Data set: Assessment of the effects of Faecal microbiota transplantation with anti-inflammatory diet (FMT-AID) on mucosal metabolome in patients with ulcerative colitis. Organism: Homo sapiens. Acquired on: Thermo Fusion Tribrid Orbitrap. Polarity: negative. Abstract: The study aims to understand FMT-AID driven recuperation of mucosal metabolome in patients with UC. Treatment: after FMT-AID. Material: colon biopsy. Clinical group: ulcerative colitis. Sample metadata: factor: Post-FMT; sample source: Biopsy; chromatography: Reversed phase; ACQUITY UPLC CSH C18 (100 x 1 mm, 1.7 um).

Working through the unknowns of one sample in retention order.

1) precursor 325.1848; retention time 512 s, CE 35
#1 [325.1829:100] [C18H29O3S- (precursor)]
#2 [183.0114:39] [C8H7O3S-]
#3 [184.0189:3]
#4 [111.0193:3]
#5 [197.0268:2] [C9H9O3S-]
#6 [130.9436:2]
#7 [134.0464:2]
#8 [170.0034:2]
#9 [130.1612:2]
#10 [271.8954:2]
-> Ion C18H29O3S-, likely [M-H]- of C18H30O3S; structure open. This scan alone may not settle the call. Estimated probability 0.93.
Possible structures for C18H30O3S [M-H]- (probability): Dodecylbenzenesulfonic acid, CCCCCCCCCCCCc1ccc(S(=O)(=O)O)cc1 0.29; 4-dodecan-2-ylbenzenesulfonic acid, CCCCCCCCCCC(C)c1ccc(S(=O)(=O)O)cc1 0.13; 4-dodecan-3-ylbenzenesulfonic acid, CCCCCCCCCC(CC)c1ccc(S(=O)(=O)O)cc1 0.11; 4-dodecan-4-ylbenzenesulfonic acid, CCCCCCCCC(CCC)c1ccc(S(=O)(=O)O)cc1 0.04; 4-dodecan-6-ylbenzenesulfonic acid, CCCCCCC(CCCCC)c1ccc(S(=O)(=O)O)cc1 0.03; something else 0.40

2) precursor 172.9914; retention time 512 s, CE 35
#1 [93.0340:100] [C6H5O- (SO3 lost)]
#2 [172.9906:36] [C6H5O4S- (precursor)]
#3 [129.0916:18]
#4 [111.0808:9]
#5 [79.9567:9]
#6 [154.9465:9]
#7 [128.8773:6]
#8 [115.0141:5]
#9 [104.9531:4]
#10 [169.9650:4]
-> Ion C6H5O4S-, likely [M-H]- of C6H6O4S; structure open. This scan alone may not settle the call. Estimated probability 0.87. The spectrum may be mixed.
Possible structures for C6H6O4S [M-H]- (probability): Phenylsulfate, O=S(=O)(O)Oc1ccccc1 0.39; O-phenolsulfonic acid, O=S(=O)(O)c1ccccc1O 0.09; Phenolsulfonic acid, O=S(=O)(O)c1ccc(O)cc1 0.03; something else 0.49

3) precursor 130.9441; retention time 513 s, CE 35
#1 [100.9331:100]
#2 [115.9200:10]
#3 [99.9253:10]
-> Likely inorganic or metal-containing ion. Estimated probability 0.80.

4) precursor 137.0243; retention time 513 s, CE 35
#1 [93.0340:100] [C6H5O- (CO2 lost)]
#2 [137.0237:15] [C7H5O3- (precursor)]
-> Ion C7H5O3-, likely [M-H]- of C7H6O3; structure open. Estimated probability 0.96.
Possible structures for C7H6O3 [M-H]- (probability): Salicylic acid, O=C(O)c1ccccc1O 0.30; 4-Hydroxybenzoic acid, O=C(O)c1ccc(O)cc1 0.07; 3,4-Dihydroxybenzaldehyde, O=Cc1ccc(O)c(O)c1 0.04; something else 0.59

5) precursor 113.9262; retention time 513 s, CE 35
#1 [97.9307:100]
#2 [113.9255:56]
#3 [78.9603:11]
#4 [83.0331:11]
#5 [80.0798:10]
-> Likely inorganic or metal-containing ion. Estimated probability 0.65.

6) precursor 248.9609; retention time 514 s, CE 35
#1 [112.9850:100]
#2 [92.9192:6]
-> Likely inorganic or metal-containing ion. This scan alone may not settle the call. Estimated probability 0.78.

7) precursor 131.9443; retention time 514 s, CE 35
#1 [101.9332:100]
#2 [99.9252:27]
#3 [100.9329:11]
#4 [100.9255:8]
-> Likely inorganic or metal-containing ion. Estimated probability 0.80.

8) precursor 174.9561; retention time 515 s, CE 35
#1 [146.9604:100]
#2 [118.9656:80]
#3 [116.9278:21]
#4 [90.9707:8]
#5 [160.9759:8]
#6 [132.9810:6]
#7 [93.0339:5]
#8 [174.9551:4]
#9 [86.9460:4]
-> Likely calcium adduct ion: CaC3H3O6-. Estimated probability 0.89.

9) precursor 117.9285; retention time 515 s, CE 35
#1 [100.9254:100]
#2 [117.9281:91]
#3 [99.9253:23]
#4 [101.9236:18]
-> Likely inorganic or metal-containing ion. This scan alone may not settle the call. Estimated probability 0.78.

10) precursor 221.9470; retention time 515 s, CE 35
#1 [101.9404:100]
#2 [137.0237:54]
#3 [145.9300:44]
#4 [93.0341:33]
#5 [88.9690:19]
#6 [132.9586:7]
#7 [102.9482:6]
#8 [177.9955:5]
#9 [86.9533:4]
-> Likely iron adduct ion: FeC4H6O7-. Estimated probability 0.80.

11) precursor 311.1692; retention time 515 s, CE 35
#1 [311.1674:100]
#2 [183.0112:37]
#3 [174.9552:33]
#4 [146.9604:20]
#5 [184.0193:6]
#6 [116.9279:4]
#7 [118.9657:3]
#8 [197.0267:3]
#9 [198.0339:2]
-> Ion C17H27O3S-, likely [M-H]- of C17H28O3S; structure open.

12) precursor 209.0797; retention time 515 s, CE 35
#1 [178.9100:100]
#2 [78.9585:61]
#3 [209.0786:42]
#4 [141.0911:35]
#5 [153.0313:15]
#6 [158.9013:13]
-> Ion formula C9H14NaO4-; adduct and structure open. This ion alone may not settle the call. Some main peaks are unassigned, so the spectrum may be mixed. The spectrum may be mixed.

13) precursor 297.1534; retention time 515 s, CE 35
#1 [297.1518:100] [C16H25O3S- (precursor)]
#2 [183.0112:37] [C8H7O3S-]
#3 [184.0189:6] [C8H8O3S-•]
#4 [92.9274:4]
#5 [160.9756:2]
#6 [211.7906:2]
#7 [96.9594:2]
#8 [113.8938:2]
#9 [184.0330:1]
-> Ion C16H25O3S-, likely [M-H]- of C16H26O3S; structure open. This scan alone may not settle the call. Estimated probability 0.89.
Possible structures for C16H26O3S [M-H]- (probability): 4-decan-2-ylbenzenesulfonic acid, CCCCCCCCC(C)c1ccc(S(=O)(=O)O)cc1 0.06; 4-decan-3-ylbenzenesulfonic acid, CCCCCCCC(CC)c1ccc(S(=O)(=O)O)cc1 0.05; C10-LAS, CCCCCCC(CCC)c1ccc(S(=O)(=O)O)cc1 0.04; 4-decan-5-ylbenzenesulfonic acid, CCCCCC(CCCC)c1ccc(S(=O)(=O)O)cc1 0.03; 4-decylbenzenesulfonic acid, CCCCCCCCCCc1ccc(S(=O)(=O)O)cc1 0.03; something else 0.79

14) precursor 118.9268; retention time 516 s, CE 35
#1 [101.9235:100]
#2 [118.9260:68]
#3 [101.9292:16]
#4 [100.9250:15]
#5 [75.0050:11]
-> Likely inorganic or metal-containing ion. This scan alone may not settle the call. Estimated probability 0.78.

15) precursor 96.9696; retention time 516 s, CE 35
#1 [78.9585:100] [CClO2- (H2O lost)]
#2 [79.9568:55]
-> Ion formula probably CH2ClO3-. This scan alone may not settle the call. Estimated probability 0.82. The spectrum may be mixed.
Possible structures for CH3ClO3 [M-H]- (probability): chloromethanetriol, OC(O)(O)Cl 0.26; something else 0.74

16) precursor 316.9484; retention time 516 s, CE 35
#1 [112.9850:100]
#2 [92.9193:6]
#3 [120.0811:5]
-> Likely inorganic or metal-containing ion. Estimated probability 0.80.

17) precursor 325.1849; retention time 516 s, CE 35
#1 [325.1829:100] [C18H29O3S- (precursor)]
#2 [183.0112:35] [C8H7O3S-]
#3 [184.0188:3]
#4 [100.9331:2]
#5 [197.0270:2] [C9H9O3S-]
#6 [78.9583:2]
#7 [198.0343:2]
#8 [116.9279:1]
-> [M-H]- of C18H30O3S; a weak lead is 4-dodecan-6-ylbenzenesulfonic acid, CCCCCCC(CCCCC)c1ccc(S(=O)(=O)O)cc1 or something close to it. Likely class: Benzene and substituted derivatives. Estimated probability 0.52.
Possible structures for C18H30O3S [M-H]- (probability): 4-dodecan-3-ylbenzenesulfonic acid, CCCCCCCCCC(CC)c1ccc(S(=O)(=O)O)cc1 0.30; 4-dodecan-2-ylbenzenesulfonic acid, CCCCCCCCCCC(C)c1ccc(S(=O)(=O)O)cc1 0.09; 4-dodecan-6-ylbenzenesulfonic acid, CCCCCCC(CCCCC)c1ccc(S(=O)(=O)O)cc1 0.03; 4-(4,6,8-trimethylnonan-3-yl)benzenesulfonic acid, CCC(c1ccc(S(=O)(=O)O)cc1)C(C)CC(C)CC(C)C 0.03; something else 0.55

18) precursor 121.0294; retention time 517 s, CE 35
#1 [121.0288:100] [C7H5O2- (precursor)]
#2 [92.0262:28] [C6H4O-•]
#3 [93.0340:5] [C6H5O- (CO lost)]
#4 [115.0950:3]
-> Ion C7H5O2-, likely [M-H]- of C7H6O2; structure open. Estimated probability 0.85.
Possible structures for C7H6O2 [M-H]- (probability): 4-hydroxybenzaldehyde, O=Cc1ccc(O)cc1 0.34; 2-Hydroxybenzaldehyde, O=Cc1ccccc1O 0.22; 3-Hydroxybenzaldehyde, O=Cc1cccc(O)c1 0.11; something else 0.33

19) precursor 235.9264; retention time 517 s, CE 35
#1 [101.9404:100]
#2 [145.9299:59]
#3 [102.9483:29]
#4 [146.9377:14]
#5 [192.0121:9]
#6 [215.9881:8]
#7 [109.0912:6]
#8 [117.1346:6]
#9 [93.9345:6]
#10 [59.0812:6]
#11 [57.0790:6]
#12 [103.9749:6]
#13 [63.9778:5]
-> Likely inorganic or metal-containing ion. Estimated probability 0.80.

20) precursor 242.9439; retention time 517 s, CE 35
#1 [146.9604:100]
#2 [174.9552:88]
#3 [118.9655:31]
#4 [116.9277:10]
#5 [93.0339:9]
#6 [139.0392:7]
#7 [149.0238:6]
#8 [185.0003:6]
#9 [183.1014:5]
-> Likely inorganic or metal-containing ion. This scan alone may not settle the call. Estimated probability 0.78. The spectrum may be mixed.

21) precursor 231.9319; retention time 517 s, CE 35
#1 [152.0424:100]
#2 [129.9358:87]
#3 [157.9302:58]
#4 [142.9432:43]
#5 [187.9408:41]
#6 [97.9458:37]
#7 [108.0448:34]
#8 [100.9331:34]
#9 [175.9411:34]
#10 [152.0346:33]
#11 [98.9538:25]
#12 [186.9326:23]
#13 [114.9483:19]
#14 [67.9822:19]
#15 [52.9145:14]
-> Likely inorganic or metal-containing ion. Estimated probability 0.80.

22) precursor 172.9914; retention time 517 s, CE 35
#1 [93.0340:100] [C6H5O- (SO3 lost)]
#2 [172.9904:29] [C6H5O4S- (precursor)]
#3 [79.9567:10]
#4 [154.9466:7]
#5 [129.0912:6]
-> Ion C6H5O4S-, likely [M-H]- of C6H6O4S; structure open. This scan alone may not settle the call. Estimated probability 0.84.
Possible structures for C6H6O4S [M-H]- (probability): O-phenolsulfonic acid, O=S(=O)(O)c1ccccc1O 0.14; Phenylsulfate, O=S(=O)(O)Oc1ccccc1 0.07; m-Phenolsulfonic acid, O=S(=O)(O)c1cccc(O)c1 0.06; Phenolsulfonic acid, O=S(=O)(O)c1ccc(O)cc1 0.05; something else 0.68

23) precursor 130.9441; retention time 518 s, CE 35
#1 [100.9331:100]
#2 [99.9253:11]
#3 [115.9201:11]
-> Likely inorganic or metal-containing ion. Estimated probability 0.80.

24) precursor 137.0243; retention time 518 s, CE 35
#1 [93.0340:100] [C6H5O- (CO2 lost)]
#2 [137.0236:14] [C7H5O3- (precursor)]
-> Ion C7H5O3-, likely [M-H]- of C7H6O3; structure open. Estimated probability 0.82.
Possible structures for C7H6O3 [M-H]- (probability): Salicylic acid, O=C(O)c1ccccc1O 0.28; 4-Hydroxybenzoic acid, O=C(O)c1ccc(O)cc1 0.15; O=C(O)C1=CC(=CO)C=C1 0.09; 3-hydroxybenzoic acid, O=C(O)c1cccc(O)c1 0.09; something else 0.39

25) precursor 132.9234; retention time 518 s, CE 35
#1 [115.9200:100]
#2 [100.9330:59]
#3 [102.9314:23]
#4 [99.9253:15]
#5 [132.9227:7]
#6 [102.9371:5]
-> Likely inorganic or metal-containing ion. Estimated probability 0.80.
